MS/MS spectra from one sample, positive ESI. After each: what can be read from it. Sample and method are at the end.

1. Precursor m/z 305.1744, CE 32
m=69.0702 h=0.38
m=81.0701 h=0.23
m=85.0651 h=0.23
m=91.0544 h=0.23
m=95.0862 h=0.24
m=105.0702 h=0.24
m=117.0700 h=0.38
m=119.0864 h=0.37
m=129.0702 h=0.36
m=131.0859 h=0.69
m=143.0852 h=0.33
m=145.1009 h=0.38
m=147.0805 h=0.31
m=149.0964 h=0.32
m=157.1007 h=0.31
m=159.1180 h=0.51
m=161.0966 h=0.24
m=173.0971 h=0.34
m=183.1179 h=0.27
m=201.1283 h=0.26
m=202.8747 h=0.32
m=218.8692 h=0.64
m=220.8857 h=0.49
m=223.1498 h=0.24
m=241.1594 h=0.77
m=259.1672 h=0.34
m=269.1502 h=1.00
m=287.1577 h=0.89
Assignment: Ion formula C18H25O4+; adduct and structure open. RT = 9.3 min.
Peaks: 69.0702 C5H9+; 81.0701 C6H9+; 85.0651 C5H9O+; 91.0544 C7H7+; 95.0862 C7H11+; 105.0702 C8H9+; 117.0700 C9H9+; 119.0864 C9H11+; 129.0702 C10H9+; 131.0859 C10H11+; 143.0852 C11H11+; 145.1009 C11H13+; 147.0805 C10H11O+; 149.0964 C10H13O+; 157.1007 C12H13+; 161.0966 C11H13O+; 173.0971 C12H13O+; 183.1179 C14H15+; 201.1283 C14H17O+; 241.1594 C17H21O+ (CH2O2 + H2O lost)

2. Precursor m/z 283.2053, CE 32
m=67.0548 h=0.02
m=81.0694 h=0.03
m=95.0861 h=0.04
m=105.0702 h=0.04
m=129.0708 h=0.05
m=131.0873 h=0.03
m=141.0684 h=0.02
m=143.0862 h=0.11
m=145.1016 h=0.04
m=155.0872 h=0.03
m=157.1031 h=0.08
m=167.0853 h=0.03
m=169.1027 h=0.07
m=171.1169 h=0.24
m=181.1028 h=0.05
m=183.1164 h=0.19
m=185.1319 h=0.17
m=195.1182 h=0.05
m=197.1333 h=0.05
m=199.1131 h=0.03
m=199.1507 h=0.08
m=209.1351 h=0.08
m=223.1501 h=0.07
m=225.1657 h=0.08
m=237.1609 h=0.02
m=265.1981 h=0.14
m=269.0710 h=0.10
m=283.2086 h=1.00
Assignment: Ranked ion formulas (unconfirmed): C20H27O+ 0.94. Under C20H27O+: assigned ions: 197.1333 C15H17+, 185.1319 C14H17+, 183.1164 C14H15+, 171.1169 C13H15+, 167.0853 C13H11+, 145.1016 C11H13+, 143.0862 C11H11+, 129.0708 C10H9+, 105.0702 C8H9+, 95.0861 C7H11+, 81.0694 C6H9+, 67.0548 C5H7+. RT = 9.3 min

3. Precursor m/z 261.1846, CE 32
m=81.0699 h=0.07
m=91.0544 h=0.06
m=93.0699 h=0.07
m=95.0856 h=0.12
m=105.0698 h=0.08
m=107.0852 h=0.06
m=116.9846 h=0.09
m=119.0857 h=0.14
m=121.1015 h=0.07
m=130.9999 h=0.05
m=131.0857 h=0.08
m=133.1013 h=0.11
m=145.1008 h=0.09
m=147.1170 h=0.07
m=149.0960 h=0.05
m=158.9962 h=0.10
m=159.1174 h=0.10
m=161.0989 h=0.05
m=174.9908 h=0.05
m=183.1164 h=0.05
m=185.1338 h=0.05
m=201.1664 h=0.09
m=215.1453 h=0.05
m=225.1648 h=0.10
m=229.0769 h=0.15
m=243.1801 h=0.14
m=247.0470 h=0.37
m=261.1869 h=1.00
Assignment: Fragments with one fitting formula: 159.1174 C12H15+, 149.0960 C10H13O+, 147.1170 C11H15+, 145.1008 C11H13+, 133.1013 C10H13+, 131.0857 C10H11+, 121.1015 C9H13+, 119.0857 C9H11+, 107.0852 C8H11+, 105.0698 C8H9+, 95.0856 C7H11+, 93.0699 C7H9+, 91.0544 C7H7+, 81.0699 C6H9+. Possible markers: 91.0544 (benzyl or tropylium). The spectrum may be mixed. RT = 9.3 min

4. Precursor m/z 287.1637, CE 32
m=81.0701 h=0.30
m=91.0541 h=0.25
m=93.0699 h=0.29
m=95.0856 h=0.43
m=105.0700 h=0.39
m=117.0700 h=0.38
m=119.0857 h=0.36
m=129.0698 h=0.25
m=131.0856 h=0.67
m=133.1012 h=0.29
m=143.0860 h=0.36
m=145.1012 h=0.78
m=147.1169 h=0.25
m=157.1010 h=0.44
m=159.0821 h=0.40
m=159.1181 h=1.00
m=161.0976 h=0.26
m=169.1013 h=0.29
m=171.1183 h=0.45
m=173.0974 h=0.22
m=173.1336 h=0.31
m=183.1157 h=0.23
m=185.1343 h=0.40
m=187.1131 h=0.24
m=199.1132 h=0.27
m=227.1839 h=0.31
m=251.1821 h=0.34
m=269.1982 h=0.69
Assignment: Ion formula C18H23O3+; adduct and structure open. RT = 9.3 min.
Peaks: 81.0701 C6H9+; 91.0541 C7H7+; 93.0699 C7H9+; 95.0856 C7H11+; 105.0700 C8H9+; 117.0700 C9H9+; 119.0857 C9H11+; 129.0698 C10H9+; 131.0856 C10H11+; 133.1012 C10H13+; 143.0860 C11H11+; 145.1012 C11H13+; 147.1169 C11H15+; 157.1010 C12H13+; 169.1013 C13H13+; 173.1336 C13H17+

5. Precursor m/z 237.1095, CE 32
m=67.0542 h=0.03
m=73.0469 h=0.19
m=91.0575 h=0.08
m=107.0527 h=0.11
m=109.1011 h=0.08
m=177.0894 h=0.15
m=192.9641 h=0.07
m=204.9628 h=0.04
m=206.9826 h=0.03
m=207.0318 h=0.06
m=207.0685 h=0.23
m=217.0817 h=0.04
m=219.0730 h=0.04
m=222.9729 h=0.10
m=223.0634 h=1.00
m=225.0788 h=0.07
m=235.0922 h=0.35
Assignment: Reads as siloxane background ion. The spectrum may be mixed. RT = 9.3 min

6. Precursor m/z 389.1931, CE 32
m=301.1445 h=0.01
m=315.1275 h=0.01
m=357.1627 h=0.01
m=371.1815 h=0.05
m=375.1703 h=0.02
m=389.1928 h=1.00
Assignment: Ion C20H30NaO6+, likely [M+Na]+ of C20H30O6; structure open. RT = 9.3 min

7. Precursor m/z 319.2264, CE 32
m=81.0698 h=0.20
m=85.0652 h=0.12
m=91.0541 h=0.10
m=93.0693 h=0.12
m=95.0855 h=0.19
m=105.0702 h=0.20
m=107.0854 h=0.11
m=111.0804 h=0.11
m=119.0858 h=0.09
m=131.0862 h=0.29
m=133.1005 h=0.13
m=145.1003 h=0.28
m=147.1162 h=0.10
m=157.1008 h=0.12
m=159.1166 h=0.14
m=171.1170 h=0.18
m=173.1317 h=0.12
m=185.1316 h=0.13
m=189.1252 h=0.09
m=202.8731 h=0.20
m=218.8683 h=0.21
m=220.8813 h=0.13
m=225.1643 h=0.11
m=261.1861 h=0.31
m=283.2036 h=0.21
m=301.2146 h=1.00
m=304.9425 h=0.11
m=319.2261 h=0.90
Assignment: Ion formula C20H31O3+; adduct and structure open. RT = 9.3 min.
Peaks: 81.0698 C6H9+; 85.0652 C5H9O+; 91.0541 C7H7+; 93.0693 C7H9+; 95.0855 C7H11+; 105.0702 C8H9+; 107.0854 C8H11+; 111.0804 C7H11O+; 119.0858 C9H11+; 131.0862 C10H11+; 133.1005 C10H13+; 145.1003 C11H13+; 147.1162 C11H15+; 157.1008 C12H13+; 159.1166 C12H15+; 171.1170 C13H15+; 173.1317 C13H17+; 185.1316 C14H17+; 225.1643 C17H21+ (C3H10O3 lost); 319.2261 C20H31O3+ (precursor)

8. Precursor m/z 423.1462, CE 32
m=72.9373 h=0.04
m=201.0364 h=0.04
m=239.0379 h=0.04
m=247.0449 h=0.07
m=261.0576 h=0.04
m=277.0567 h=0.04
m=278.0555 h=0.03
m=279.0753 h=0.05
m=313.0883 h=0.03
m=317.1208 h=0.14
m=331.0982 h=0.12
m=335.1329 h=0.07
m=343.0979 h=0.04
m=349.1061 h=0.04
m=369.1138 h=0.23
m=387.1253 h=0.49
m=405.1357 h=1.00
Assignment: Ranked ion formulas (unconfirmed): C19H21F2N4O5+ 0.10. Precursor loses H2O to 405.1357, 2 H2O to 387.1253, 3 H2O to 369.1138. RT = 9.3 min

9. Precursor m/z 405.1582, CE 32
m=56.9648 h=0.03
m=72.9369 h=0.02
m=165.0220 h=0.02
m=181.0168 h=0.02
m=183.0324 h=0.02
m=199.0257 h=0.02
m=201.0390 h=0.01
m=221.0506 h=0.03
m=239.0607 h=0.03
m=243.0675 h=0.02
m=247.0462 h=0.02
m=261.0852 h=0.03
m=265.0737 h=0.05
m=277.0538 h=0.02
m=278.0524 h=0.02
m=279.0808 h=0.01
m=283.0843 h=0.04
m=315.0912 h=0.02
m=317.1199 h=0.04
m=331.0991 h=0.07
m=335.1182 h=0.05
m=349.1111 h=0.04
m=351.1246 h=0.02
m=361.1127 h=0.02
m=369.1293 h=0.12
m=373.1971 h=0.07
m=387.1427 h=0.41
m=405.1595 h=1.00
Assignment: Probably not a sample metabolite as such: iron adduct ion, FeC14H36NO6Cl+. A better scan would help confirm this. RT = 9.3 min

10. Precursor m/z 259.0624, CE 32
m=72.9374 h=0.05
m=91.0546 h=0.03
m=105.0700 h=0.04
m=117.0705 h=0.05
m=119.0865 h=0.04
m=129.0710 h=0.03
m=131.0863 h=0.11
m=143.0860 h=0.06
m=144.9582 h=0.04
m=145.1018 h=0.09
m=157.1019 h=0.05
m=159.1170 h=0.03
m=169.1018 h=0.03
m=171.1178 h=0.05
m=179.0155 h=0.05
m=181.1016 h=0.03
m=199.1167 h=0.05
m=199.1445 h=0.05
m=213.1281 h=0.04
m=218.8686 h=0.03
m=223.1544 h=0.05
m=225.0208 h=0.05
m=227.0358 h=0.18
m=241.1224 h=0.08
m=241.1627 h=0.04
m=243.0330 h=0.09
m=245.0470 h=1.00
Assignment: Precursor loses CH4O to 227.0358. Fragments with one fitting formula: 143.0860 C11H11+, 117.0705 C9H9+. RT = 9.3 min

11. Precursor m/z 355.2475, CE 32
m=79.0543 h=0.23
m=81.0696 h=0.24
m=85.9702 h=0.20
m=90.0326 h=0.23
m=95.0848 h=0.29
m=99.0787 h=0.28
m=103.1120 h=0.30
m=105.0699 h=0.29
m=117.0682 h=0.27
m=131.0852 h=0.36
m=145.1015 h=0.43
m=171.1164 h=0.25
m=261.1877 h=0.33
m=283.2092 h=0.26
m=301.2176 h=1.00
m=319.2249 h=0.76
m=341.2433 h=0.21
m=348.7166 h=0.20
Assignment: Ion formula C20H35O5+; adduct and structure open. RT = 9.3 min

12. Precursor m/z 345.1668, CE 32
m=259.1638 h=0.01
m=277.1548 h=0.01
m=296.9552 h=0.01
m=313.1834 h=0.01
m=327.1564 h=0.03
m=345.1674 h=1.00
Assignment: Tentative composition C18H26NaO5+. RT = 9.3 min.
Structure candidates for C18H26O5 [M+Na]+, most likely first: Zeranol, CC1CCCC(O)CCCCCc2cc(O)cc(O)c2C(=O)O1: 41%; something else: 59%
Peaks: 327.1564 C18H24NaO4+ (H2O lost); 345.1674 C18H26NaO5+ (precursor)

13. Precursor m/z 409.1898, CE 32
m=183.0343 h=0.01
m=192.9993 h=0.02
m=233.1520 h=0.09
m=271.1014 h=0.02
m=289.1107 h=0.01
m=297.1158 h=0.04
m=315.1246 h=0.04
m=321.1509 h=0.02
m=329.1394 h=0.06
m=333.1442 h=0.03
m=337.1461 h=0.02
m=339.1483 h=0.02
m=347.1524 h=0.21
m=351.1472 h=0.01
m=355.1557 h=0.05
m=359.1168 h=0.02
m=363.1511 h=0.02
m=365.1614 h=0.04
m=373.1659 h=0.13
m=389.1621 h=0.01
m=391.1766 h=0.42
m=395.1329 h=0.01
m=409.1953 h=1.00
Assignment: Reads as metal adduct ion. RT = 9.3 min

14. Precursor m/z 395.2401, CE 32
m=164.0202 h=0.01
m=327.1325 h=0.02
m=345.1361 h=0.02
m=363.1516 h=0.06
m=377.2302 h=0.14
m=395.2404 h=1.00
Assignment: Tentative composition C20H36NaO6+. RT = 9.3 min.
Peaks: 377.2302 C20H34NaO5+ (H2O lost); 395.2404 C20H36NaO6+ (precursor)

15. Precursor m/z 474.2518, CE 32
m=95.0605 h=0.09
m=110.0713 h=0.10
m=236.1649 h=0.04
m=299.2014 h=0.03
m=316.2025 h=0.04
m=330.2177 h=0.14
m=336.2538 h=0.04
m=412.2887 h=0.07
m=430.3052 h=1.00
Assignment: Ion formula C23H40NO7S+; adduct and structure open. A better scan would help confirm this. Much of the strong signal is not assigned to this ion. The spectrum may be mixed. RT = 9.3 min

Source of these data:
Source: Homo sapiens
Mass spectrometer: Thermo Q Exactive HF-X Orbitrap
This injection: material: seminal plasma; clinical group: normal semen quality; birth outcome: Not-live birth; chromatography: Reversed phase; Acquity UPLC HSS T3 C18 (100 x 2.1mm, 1.8um); seminal quality: NSQ
Dataset: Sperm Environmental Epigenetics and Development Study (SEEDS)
